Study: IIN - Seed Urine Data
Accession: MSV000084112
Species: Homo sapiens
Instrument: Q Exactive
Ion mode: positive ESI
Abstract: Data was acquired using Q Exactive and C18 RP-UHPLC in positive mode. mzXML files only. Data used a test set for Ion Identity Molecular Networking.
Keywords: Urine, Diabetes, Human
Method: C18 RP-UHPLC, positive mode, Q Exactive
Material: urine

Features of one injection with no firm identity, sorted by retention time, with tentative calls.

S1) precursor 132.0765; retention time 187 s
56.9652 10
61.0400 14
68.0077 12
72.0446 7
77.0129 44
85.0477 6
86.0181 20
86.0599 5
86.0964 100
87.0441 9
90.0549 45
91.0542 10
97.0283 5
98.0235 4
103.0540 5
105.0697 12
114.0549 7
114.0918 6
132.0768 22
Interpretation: Ion formula probably C4H10N3O2+. This spectrum alone may not be enough to confirm it. Much of the strong signal is not assigned to this ion.

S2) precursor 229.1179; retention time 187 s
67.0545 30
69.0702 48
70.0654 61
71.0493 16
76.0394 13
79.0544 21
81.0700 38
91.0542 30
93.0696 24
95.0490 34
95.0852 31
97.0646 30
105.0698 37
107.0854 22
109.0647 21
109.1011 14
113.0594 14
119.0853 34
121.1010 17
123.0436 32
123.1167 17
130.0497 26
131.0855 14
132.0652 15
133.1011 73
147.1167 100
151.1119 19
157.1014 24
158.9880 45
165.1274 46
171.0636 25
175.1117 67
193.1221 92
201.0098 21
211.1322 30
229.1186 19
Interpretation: Composition C10H17N2O4+; not identified further. This ion alone may not settle the call.
Peak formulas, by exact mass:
- 229.1186 C10H17N2O4+ precursor
- 132.0652 C5H10NO3+
- 130.0497 C5H8NO3+
- 123.1167 C9H15+
- 123.0436 C7H7O2+
- 121.1010 C9H13+
- 119.0853 C9H11+
- 113.0594 C6H9O2+
- 109.1011 C8H13+
- 109.0647 C7H9O+
- 107.0854 C8H11+
- 105.0698 C8H9+
- 97.0646 C6H9O+
- 95.0852 C7H11+
- 95.0490 C6H7O+
- 93.0696 C7H9+
- 91.0542 C7H7+
- 81.0700 C6H9+
- 79.0544 C6H7+
- 76.0394 C2H6NO2+
- 71.0493 C4H7O+
- 70.0654 C4H8N+
- 69.0702 C5H9+
- 67.0545 C5H7+

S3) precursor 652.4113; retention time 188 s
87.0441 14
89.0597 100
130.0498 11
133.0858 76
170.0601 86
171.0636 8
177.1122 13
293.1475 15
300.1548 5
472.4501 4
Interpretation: Ion formula probably C28H62NO15+.
Peak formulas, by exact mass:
- 177.1122 C8H17O4+
- 170.0601 C11H8NO+
- 133.0858 C6H13O3+
- 89.0597 C4H9O2+
- 87.0441 C4H7O2+

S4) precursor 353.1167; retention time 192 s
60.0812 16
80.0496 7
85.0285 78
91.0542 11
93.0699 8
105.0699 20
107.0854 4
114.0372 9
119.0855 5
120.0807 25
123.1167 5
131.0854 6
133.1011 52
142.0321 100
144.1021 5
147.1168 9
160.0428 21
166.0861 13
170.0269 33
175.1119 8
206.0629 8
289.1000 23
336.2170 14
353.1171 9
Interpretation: Ion formula probably C16H21N2O5S+. Class: Carboxylic acids and derivatives. A better scan would help confirm this.
Peak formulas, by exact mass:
- 353.1171 C16H21N2O5S+ precursor
- 289.1000 C15H17N2O2S+
- 206.0629 C11H12NOS+
- 175.1119 C12H15O+
- 170.0269 C7H8NO2S+
- 166.0861 C9H12NO2+
- 160.0428 C6H10NO2S+
- 147.1168 C11H15+
- 144.1021 C7H14NO2+
- 142.0321 C6H8NOS+
- 133.1011 C10H13+
- 131.0854 C10H11+
- 123.1167 C9H15+
- 120.0807 C8H10N+
- 119.0855 C9H11+
- 114.0372 C5H8NS+
- 107.0854 C8H11+
- 105.0699 C8H9+
- 93.0699 C7H9+
- 91.0542 C7H7+
- 85.0285 C4H5O2+
- 80.0496 C5H6N+
- 60.0812 C3H10N+

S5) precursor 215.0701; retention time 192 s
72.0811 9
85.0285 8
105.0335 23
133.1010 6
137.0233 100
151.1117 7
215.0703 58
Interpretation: Tentatively 2,4-Dihydroxybenzophenone, O=C(c1ccccc1)c1ccc(O)cc1O or a related isomer (C13H10O3, [M+H]+).
Possible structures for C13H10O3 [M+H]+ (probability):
- 2,4-Dihydroxybenzophenone, O=C(c1ccccc1)c1ccc(O)cc1O, p=42%
- something else, p=58%
Peak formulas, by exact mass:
- 215.0703 C13H11O3+ precursor
- 137.0233 C7H5O3+
- 105.0335 C7H5O+
- 85.0285 C4H5O2+

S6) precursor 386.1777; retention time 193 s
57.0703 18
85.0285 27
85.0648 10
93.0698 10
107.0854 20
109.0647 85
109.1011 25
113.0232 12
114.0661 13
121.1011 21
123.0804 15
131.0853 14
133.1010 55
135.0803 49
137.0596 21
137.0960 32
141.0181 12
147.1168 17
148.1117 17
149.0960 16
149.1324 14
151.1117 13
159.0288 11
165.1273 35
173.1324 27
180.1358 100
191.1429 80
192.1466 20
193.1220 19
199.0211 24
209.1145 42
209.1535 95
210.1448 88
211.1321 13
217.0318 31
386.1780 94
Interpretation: Likely formula C16H29NO8 ([M+Na]+, ion C16H29NNaO8+). A better scan would help confirm this.
Peak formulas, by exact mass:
- 386.1780 C16H29NNaO8+ precursor
- 217.0318 C6H10NaO7+
- 211.1321 C12H19O3+
- 209.1535 C13H21O2+
- 209.1145 C10H18NaO3+
- 199.0211 C6H8NaO6+
- 193.1220 C12H17O2+
- 191.1429 C13H19O+
- 180.1358 C9H19NNaO+
- 173.1324 C13H17+
- 165.1273 C11H17O+
- 159.0288 C6H7O5+
- 151.1117 C10H15O+
- 149.1324 C11H17+
- 149.0960 C10H13O+
- 148.1117 C10H14N+
- 147.1168 C11H15+
- 141.0181 C6H5O4+
- 137.0960 C9H13O+
- 137.0596 C8H9O2+
- 135.0803 C9H11O+
- 133.1010 C10H13+
- 131.0853 C10H11+
- 123.0804 C8H11O+
- 121.1011 C9H13+
- 113.0232 C5H5O3+
- 109.1011 C8H13+
- 109.0647 C7H9O+
- 107.0854 C8H11+
- 93.0698 C7H9+
- 85.0648 C5H9O+
- 85.0285 C4H5O2+
- 57.0703 C4H9+

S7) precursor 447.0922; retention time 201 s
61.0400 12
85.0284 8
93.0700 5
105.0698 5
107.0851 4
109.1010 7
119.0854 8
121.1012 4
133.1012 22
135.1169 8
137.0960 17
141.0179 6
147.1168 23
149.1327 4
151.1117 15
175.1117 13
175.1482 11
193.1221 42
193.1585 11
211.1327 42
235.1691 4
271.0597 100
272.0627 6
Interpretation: Likely formula C21H18O11 ([M+H]+, ion C21H19O11+).

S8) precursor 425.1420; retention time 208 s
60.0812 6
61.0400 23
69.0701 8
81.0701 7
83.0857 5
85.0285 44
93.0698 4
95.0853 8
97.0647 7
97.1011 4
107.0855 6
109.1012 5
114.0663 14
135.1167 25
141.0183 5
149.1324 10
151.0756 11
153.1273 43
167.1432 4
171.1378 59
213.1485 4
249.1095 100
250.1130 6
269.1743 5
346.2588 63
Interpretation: Likely formula C18H26O10 ([M+Na]+, ion C18H26NaO10+). A better scan would help confirm this.
Peak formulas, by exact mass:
- 269.1743 C15H25O4+
- 249.1095 C12H18NaO4+
- 213.1485 C12H21O3+
- 171.1378 C10H19O2+
- 167.1432 C11H19O+
- 153.1273 C10H17O+
- 151.0756 C9H11O2+
- 149.1324 C11H17+
- 141.0183 C6H5O4+
- 135.1167 C10H15+
- 109.1012 C8H13+
- 107.0855 C8H11+
- 97.1011 C7H13+
- 97.0647 C6H9O+
- 95.0853 C7H11+
- 93.0698 C7H9+
- 85.0285 C4H5O2+
- 83.0857 C6H11+
- 81.0701 C6H9+
- 69.0701 C5H9+

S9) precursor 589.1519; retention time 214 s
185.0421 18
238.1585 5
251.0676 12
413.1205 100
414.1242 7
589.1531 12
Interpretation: Likely formula C26H30O14 ([M+Na]+, ion C26H30NaO14+). A better scan would help confirm this.
Peak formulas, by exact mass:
- 589.1531 C26H30NaO14+ precursor
- 413.1205 C20H22NaO8+
- 251.0676 C14H12NaO3+
- 185.0421 C6H10NaO5+

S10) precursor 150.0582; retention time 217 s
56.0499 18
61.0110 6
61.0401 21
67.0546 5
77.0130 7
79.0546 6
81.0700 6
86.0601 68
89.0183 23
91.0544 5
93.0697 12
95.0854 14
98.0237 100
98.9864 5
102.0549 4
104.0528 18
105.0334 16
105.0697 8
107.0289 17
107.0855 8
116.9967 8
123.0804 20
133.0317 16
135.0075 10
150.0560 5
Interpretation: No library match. Formula: undetermined. Precursor loses NH3 to 133.0317, CH2O2 to 104.0528. Small ions: 86.0601 C4H8NO+, 56.0499 C3H6N+.

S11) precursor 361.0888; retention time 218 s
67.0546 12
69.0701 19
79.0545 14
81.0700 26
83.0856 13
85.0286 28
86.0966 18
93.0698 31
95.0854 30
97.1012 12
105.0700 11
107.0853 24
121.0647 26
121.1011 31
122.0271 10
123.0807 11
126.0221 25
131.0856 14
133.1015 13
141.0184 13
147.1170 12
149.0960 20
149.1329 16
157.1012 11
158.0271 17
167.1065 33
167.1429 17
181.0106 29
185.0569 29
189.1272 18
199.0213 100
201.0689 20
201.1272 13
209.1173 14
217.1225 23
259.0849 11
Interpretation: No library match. Formula: undetermined. Precursor loses C6H8O6 to 185.0569. Small ions: 157.1012 C12H13+, 149.1329 C11H17+, 149.0960 C10H13O+, 147.1170 C11H15+, 141.0184 C6H5O4+, 133.1015 C10H13+, 131.0856 C10H11+, 123.0807 C8H11O+, 121.1011 C9H13+, 121.0647 C8H9O+, 107.0853 C8H11+, 105.0700 C8H9+, 97.1012 C7H13+, 95.0854 C7H11+, 93.0698 C7H9+, 86.0966 C5H12N+, 85.0286 C4H5O2+, 83.0856 C6H11+, 81.0700 C6H9+, 79.0545 C6H7+, 69.0701 C5H9+, 67.0546 C5H7+.

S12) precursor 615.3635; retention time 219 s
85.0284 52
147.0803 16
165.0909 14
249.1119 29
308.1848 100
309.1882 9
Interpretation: Ion formula probably C34H51N2O8+. This ion alone may not settle the call.
Peak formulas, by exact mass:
- 308.1848 C17H26NO4+
- 249.1119 C14H17O4+
- 165.0909 C10H13O2+
- 147.0803 C10H11O+
- 85.0284 C4H5O2+

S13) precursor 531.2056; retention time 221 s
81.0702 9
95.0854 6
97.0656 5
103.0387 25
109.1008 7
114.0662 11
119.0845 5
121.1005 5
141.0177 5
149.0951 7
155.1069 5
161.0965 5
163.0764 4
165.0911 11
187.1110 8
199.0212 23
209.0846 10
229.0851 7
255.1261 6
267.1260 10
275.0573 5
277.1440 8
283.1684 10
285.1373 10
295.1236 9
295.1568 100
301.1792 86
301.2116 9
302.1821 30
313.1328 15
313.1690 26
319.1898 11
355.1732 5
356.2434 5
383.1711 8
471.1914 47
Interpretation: Composition C22H36NaO13+; not identified further. A better scan would help confirm this.

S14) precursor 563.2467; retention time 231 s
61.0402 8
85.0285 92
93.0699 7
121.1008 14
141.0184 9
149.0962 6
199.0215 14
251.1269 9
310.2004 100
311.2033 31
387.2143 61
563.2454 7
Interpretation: Ion formula probably C27H40NaO11+.
Peak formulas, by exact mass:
- 563.2454 C27H40NaO11+ precursor
- 387.2143 C21H32NaO5+
- 251.1269 C14H19O4+
- 199.0215 C6H8NaO6+
- 149.0962 C10H13O+
- 141.0184 C6H5O4+
- 121.1008 C9H13+
- 93.0699 C7H9+
- 85.0285 C4H5O2+

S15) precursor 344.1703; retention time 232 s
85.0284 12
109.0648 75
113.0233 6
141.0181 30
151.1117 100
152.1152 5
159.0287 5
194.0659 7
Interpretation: Tentatively Cc1ccc(C(C)C)c(OC2OC(C(=O)O)C(O)C(O)C2O)c1 or a related isomer (C16H22O7, [M+NH4]+). Class: Organooxygen compounds.
Possible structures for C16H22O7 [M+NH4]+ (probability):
- Cc1ccc(C(C)C)c(OC2OC(C(=O)O)C(O)C(O)C2O)c1, p=15%
- something else, p=85%
Peak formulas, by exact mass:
- 194.0659 C6H12NO6+
- 159.0287 C6H7O5+
- 151.1117 C10H15O+
- 141.0181 C6H5O4+
- 113.0233 C5H5O3+
- 109.0648 C7H9O+
- 85.0284 C4H5O2+
